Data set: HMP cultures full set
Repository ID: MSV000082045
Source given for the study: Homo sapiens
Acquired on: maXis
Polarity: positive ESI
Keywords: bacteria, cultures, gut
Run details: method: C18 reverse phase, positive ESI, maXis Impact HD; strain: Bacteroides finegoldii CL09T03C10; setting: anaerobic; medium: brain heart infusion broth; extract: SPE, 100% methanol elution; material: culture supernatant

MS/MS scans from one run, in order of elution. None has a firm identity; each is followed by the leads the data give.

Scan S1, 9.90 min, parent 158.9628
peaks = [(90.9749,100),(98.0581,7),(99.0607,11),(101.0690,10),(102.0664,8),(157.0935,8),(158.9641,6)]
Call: Probably not a sample metabolite as such: salt cluster ion, C2H2O4Na3+. A better scan would help confirm this.

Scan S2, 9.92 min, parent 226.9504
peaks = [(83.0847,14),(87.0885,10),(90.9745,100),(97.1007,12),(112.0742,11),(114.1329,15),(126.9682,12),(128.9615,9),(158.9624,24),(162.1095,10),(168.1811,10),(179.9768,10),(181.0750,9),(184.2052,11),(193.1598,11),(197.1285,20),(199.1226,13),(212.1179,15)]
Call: Tentative composition C5H7O4S3+. A better scan would help confirm this. Some main peaks are unassigned, so the spectrum may be mixed.

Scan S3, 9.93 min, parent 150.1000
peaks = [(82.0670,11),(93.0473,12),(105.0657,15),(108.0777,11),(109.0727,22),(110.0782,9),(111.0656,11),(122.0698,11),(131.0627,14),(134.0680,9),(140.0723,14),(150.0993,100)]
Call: Tentative composition C6H13N3Na+.

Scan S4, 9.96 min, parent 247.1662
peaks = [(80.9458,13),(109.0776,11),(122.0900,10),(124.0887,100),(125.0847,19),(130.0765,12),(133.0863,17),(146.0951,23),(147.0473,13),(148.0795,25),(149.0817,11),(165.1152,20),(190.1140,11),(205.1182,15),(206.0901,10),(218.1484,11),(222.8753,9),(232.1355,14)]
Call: Ion formula C12H19N6+; adduct and structure open. A better scan would help confirm this. Some main peaks are unassigned, so the spectrum may be mixed.
